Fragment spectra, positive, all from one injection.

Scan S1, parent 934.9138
201.128 = 1.000 C14H17O+, 636.596 = 0.432, 662.615 = 0.362, 202.131 = 0.361, 95.085 = 0.310 C7H11+,
184.073 = 0.253 C9H12O4+•, 634.585 = 0.223, 606.557 = 0.188, 633.581 = 0.153, 578.523 = 0.139,
173.096 = 0.108 C12H13O+, 175.113 = 0.106, 109.101 = 0.101 C8H13+, 635.594 = 0.092
Which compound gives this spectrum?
Ion formula probably C60H120NO5+. Retention 4460 s.

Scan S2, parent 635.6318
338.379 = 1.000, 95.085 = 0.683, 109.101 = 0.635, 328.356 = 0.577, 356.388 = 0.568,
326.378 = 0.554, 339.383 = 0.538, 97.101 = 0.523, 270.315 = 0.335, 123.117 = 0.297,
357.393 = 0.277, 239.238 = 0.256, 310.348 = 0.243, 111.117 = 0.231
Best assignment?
By mass alone: 123.117 C9H15+, 111.117 C8H15+, 109.101 C8H13+, 97.101 C7H13+, 95.085 C7H11+. Retention 4473 s.

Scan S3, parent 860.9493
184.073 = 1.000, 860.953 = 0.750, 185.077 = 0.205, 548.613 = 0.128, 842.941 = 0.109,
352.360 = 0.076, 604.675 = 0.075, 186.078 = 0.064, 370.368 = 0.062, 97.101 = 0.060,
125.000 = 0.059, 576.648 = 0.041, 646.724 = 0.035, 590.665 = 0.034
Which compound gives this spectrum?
Neutral losses: H2O to 842.941. By mass alone: 97.101 C7H13+. Retention 4451 s.

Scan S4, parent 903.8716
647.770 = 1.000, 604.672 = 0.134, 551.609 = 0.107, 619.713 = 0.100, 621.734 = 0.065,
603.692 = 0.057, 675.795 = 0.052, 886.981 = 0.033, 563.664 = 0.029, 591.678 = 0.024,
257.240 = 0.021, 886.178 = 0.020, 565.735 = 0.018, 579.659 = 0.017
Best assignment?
Ion formula probably C59H115O5+. A better scan would help confirm this. Retention 4451 s.

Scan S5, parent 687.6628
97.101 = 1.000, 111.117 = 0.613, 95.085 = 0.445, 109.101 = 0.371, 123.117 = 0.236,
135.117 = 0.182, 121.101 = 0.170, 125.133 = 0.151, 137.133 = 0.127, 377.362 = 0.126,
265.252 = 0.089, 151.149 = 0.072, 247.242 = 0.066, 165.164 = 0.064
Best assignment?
Tentative formulas, best first: C46H87O3+, score 0.83. Top candidate: [M+H]+ of C46H86O3. Under C46H87O3+: fragments: 265.252 C18H33O+, 247.242 C18H31+, 165.164 C12H21+, 151.149 C11H19+, 137.133 C10H17+, 135.117 C10H15+, 125.133 C9H17+, 123.117 C9H15+, 121.101 C9H13+, 111.117 C8H15+, 109.101 C8H13+, 97.101 C7H13+, 95.085 C7H11+. Retention 4466 s.

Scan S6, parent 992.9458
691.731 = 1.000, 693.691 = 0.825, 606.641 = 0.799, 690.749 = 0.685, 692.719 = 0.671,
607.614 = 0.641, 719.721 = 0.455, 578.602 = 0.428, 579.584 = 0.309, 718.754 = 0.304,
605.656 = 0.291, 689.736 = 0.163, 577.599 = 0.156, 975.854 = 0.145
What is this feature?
Ion formula probably C63H124NO6+. The selected precursor is its M+2 isotope peak. Retention 4454 s.

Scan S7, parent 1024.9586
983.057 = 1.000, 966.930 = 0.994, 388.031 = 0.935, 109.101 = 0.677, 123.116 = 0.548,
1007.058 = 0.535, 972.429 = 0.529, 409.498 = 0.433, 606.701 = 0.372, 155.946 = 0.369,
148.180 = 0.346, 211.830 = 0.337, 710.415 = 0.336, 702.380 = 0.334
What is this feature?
Ion formula probably C67H126NO5+. A better scan would help confirm this. Retention 4461 s.

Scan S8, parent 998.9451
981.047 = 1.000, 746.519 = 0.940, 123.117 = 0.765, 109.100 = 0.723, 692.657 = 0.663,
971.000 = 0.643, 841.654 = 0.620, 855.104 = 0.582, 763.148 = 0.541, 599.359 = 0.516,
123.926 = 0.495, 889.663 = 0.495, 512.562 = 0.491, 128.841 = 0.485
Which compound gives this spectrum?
The ion is C65H124NO5+. A better scan would help confirm this. Retention 4464 s.

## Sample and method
Source: Homo sapiens
Mass spectrometer: LTQ Orbitrap Velos
Method: lipidomics, positive mode
Time: 0 hours
Material: Calu-3 2B4 cells
Treatment: MERS-CoV delta16 mutant infection
Dataset: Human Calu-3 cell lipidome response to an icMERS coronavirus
